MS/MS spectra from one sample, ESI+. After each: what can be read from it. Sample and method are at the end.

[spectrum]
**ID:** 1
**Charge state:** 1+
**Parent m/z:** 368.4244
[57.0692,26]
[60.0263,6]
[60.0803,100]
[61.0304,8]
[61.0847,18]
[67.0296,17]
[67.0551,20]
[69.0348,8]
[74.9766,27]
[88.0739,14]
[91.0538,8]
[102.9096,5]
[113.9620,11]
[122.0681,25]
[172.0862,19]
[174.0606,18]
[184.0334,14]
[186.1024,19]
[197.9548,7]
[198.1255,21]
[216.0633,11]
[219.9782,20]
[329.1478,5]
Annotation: Ion formula C25H54N+; adduct and structure open. A better scan would help confirm this. Some main peaks are unassigned, so the spectrum may be mixed. RT = 6.2 min

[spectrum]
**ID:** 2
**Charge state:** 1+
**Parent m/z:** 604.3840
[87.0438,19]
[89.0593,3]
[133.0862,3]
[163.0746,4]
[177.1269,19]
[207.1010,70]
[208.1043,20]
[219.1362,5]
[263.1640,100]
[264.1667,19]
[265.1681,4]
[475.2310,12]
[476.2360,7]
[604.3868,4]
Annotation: Likely Cc1cc(CCC(=O)OCCOCCOCCOC(=O)CCc2cc(C)c(O)c(C(C)(C)C)c2)cc(C(C)(C)C)c1O (C34H50O8, [M+NH4]+). Class: Benzene and substituted derivatives. Estimated probability 0.74. RT = 6.2 min.
Peaks:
- m/z 87.0438 C4H7O2+
- m/z 177.1269 C12H17O+ (piece *Cc1cc(C)c(O)c(C(C)(C)C)c1)
- m/z 207.1010 C12H15O3+
- m/z 263.1640 C16H23O3+ (piece *CCOC(=O)CCc1cc(C)c(O)c(C(C)(C)C)c1)
- m/z 475.2310 C26H35O8+
- m/z 604.3868 C34H54NO8+ precursor
Candidates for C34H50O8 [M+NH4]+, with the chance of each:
- Cc1cc(CCC(=O)OCCOCCOCCOC(=O)CCc2cc(C)c(O)c(C(C)(C)C)c2)cc(C(C)(C)C)c1O 0.74
- Cc1cc(O)c(C(C)(C)C)cc1CCC(=O)OCCOCCOCCOC(=O)CCc1cc(C(C)(C)C)c(O)cc1C 0.05
- other 0.21

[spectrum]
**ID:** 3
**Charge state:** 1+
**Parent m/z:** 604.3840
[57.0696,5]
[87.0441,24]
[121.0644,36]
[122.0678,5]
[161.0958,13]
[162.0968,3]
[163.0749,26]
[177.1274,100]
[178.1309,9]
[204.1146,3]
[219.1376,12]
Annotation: Likely Cc1cc(CCC(=O)OCCOCCOCCOC(=O)CCc2cc(C)c(O)c(C(C)(C)C)c2)cc(C(C)(C)C)c1O (C34H50O8, [M+NH4]+). Class: Benzene and substituted derivatives. Estimated probability 0.72. RT = 6.2 min.
Peaks:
- m/z 57.0696 C4H9+ (piece *C(C)(C)C)
- m/z 87.0441 C4H7O2+
- m/z 121.0644 C8H9O+
- m/z 161.0958 C11H13O+
- m/z 163.0749 C10H11O2+
- m/z 177.1274 C12H17O+ (piece *Cc1cc(C)c(O)c(C(C)(C)C)c1)
- m/z 219.1376 C14H19O2+ (piece *C(=O)CCc1cc(C)c(O)c(C(C)(C)C)c1)
Candidates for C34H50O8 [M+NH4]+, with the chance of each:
- Cc1cc(CCC(=O)OCCOCCOCCOC(=O)CCc2cc(C)c(O)c(C(C)(C)C)c2)cc(C(C)(C)C)c1O 0.72
- Cc1cc(CCC(=O)OCCOCCOCCOC(=O)CCc2cc(C)c(O)c(C(C)(C)C)c2)cc(CC(C)C)c1O 0.03
- other 0.25

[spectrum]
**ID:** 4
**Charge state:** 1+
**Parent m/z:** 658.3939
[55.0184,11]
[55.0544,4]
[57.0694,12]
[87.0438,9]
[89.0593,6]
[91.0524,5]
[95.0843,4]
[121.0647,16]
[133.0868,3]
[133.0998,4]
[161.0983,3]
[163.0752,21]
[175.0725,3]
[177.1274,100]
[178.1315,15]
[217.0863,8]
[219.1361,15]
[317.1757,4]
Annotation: Fragments with one fitting formula: 89.0593 C4H9O2+, 87.0438 C4H7O2+, 57.0694 C4H9+, 55.0184 C3H3O+. No confident formula. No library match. RT = 6.2 min

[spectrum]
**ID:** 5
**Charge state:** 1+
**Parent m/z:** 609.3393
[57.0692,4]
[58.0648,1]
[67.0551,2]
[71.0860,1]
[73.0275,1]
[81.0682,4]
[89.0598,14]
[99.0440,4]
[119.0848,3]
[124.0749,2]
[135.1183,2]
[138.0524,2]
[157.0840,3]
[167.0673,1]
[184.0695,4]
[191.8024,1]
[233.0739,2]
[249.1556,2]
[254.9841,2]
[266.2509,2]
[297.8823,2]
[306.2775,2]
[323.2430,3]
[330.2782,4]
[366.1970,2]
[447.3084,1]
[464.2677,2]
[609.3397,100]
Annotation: Tentative composition C34H50NaO8+. Estimated probability 0.81. RT = 6.2 min.
Peaks:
- m/z 57.0692 C4H9+
- m/z 67.0551 C5H7+
- m/z 71.0860 C5H11+
- m/z 73.0275 C3H5O2+
- m/z 99.0440 C5H7O2+
- m/z 119.0848 C9H11+
- m/z 157.0840 C6H14NaO3+
- m/z 167.0673 C7H12NaO3+
- m/z 323.2430 C16H35O6+
- m/z 609.3397 C34H50NaO8+ precursor

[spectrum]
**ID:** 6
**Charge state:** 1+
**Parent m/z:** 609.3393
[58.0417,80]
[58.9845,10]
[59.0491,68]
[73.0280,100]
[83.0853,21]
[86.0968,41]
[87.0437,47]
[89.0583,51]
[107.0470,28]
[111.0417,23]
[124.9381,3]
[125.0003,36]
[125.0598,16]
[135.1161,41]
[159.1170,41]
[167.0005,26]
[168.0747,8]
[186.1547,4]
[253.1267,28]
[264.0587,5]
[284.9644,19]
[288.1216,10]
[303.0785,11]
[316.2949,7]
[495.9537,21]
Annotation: Fragments with one fitting formula: 159.1170 C12H15+, 135.1161 C10H15+, 125.0598 C7H9O2+, 87.0437 C4H7O2+, 86.0968 C5H12N+, 83.0853 C6H11+, 73.0280 C3H5O2+, 59.0491 C3H7O+. No confident formula. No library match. RT = 6.2 min

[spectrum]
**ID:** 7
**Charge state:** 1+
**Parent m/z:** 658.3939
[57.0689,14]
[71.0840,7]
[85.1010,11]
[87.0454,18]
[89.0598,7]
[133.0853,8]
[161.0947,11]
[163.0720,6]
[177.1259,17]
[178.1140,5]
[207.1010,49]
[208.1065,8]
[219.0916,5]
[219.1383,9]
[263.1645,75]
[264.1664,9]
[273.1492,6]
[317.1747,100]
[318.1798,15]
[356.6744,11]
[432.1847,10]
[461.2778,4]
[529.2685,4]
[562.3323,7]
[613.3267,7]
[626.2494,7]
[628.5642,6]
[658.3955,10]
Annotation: Fragments with one fitting formula: 89.0598 C4H9O2+, 85.1010 C6H13+. No confident formula. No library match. RT = 6.2 min

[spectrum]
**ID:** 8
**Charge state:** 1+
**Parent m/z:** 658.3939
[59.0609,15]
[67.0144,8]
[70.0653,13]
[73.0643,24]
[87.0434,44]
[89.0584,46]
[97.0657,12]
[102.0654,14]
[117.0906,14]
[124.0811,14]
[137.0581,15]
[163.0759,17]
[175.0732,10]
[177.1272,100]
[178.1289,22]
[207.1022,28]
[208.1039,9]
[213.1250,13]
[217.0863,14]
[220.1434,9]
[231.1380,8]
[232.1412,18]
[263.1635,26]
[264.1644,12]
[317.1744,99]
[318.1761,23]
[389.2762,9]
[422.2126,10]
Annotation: Fragments with one fitting formula: 102.0654 C3H8N3O+, 87.0434 C4H7O2+, 70.0653 C4H8N+, 59.0609 C2H7N2+. No confident formula. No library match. RT = 6.2 min

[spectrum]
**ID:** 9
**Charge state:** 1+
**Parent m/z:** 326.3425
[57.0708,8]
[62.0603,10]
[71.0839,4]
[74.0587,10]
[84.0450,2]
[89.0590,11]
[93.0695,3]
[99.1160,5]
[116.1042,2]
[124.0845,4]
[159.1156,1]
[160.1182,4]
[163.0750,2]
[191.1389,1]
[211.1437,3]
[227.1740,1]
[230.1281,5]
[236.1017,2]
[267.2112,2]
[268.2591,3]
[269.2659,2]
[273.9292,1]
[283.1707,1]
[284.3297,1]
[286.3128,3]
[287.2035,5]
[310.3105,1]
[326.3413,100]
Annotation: Ion formula C21H44NO+; adduct and structure open. A better scan would help confirm this. RT = 6.3 min

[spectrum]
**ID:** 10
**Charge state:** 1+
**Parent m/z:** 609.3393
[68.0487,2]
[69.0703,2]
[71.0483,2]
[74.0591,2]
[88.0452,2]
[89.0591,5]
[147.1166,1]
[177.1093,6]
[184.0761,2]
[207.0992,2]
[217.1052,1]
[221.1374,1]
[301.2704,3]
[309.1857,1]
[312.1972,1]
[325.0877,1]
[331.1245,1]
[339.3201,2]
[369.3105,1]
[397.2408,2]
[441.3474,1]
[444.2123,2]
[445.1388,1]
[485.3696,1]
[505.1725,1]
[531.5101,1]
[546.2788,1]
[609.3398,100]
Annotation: Fragments with one fitting formula: 147.1166 C11H15+, 89.0591 C4H9O2+, 74.0591 C3H8NO+, 69.0703 C5H9+, 68.0487 C4H6N+. No confident formula. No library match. RT = 6.3 min

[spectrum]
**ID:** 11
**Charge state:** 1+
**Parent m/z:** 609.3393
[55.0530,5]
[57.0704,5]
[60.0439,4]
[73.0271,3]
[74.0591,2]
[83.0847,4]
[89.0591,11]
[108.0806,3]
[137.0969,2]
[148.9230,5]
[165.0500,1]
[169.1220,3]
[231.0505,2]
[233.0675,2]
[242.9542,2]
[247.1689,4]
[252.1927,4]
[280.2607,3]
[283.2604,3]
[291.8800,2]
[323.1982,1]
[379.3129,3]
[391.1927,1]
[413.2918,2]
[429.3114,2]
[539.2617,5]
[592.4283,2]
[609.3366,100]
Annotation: Tentative composition C34H50NaO8+. A better scan would help confirm this. RT = 6.3 min

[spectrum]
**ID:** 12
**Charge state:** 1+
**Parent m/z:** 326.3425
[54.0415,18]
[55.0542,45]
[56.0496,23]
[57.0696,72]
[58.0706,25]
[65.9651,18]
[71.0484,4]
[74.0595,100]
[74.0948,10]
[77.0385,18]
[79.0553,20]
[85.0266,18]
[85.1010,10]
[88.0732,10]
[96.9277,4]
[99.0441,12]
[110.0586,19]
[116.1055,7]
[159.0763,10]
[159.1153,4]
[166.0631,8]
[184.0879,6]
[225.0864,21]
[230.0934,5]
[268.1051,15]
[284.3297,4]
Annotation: Ion formula C21H44NO+; adduct and structure open. A better scan would help confirm this. Estimated probability 0.97. RT = 6.3 min.
Peaks:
- m/z 55.0542 C4H7+
- m/z 56.0496 C3H6N+
- m/z 57.0696 C4H9+
- m/z 74.0595 C3H8NO+
- m/z 85.1010 C6H13+
- m/z 284.3297 C19H42N+ loss of C2H2O

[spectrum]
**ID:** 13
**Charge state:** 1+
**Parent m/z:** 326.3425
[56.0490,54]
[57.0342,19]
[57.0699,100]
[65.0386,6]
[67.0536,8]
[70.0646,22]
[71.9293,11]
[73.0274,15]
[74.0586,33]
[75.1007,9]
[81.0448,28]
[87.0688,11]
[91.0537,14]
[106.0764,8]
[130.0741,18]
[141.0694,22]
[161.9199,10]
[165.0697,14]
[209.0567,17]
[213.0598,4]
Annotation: Ion formula C21H44NO+; adduct and structure open. A better scan would help confirm this. Estimated probability 0.97. RT = 6.3 min.
Peaks:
- m/z 56.0490 C3H6N+
- m/z 57.0342 C3H5O+
- m/z 57.0699 C4H9+
- m/z 65.0386 C5H5+
- m/z 67.0536 C5H7+
- m/z 70.0646 C4H8N+

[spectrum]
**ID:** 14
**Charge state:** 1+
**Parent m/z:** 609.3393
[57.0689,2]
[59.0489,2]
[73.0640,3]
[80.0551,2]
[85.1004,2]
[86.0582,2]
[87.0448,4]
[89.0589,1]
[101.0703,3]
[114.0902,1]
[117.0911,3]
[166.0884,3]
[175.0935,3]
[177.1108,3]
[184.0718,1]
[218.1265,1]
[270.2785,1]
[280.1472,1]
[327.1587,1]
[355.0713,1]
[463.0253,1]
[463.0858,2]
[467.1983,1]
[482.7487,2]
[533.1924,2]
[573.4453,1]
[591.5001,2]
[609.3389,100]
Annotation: Fragments with one fitting formula: 117.0911 C6H13O2+, 101.0703 C4H9N2O+, 89.0589 C4H9O2+, 87.0448 C4H7O2+, 85.1004 C6H13+, 59.0489 C3H7O+. No confident formula. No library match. RT = 6.3 min

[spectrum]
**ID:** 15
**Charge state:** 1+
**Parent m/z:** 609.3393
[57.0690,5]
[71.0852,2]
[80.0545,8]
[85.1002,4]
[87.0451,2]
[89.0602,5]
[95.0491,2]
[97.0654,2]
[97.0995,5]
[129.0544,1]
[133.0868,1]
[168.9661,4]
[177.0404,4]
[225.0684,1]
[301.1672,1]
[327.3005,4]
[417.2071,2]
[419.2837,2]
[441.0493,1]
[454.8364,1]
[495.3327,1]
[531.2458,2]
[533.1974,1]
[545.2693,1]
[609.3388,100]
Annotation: Tentative composition C34H50NaO8+. A better scan would help confirm this. RT = 6.3 min

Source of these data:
Instrument: 6545 Q-TOF LC/MS
Method: Agilent 6545 Q-TOF LC/MS
Run type: blank
Project: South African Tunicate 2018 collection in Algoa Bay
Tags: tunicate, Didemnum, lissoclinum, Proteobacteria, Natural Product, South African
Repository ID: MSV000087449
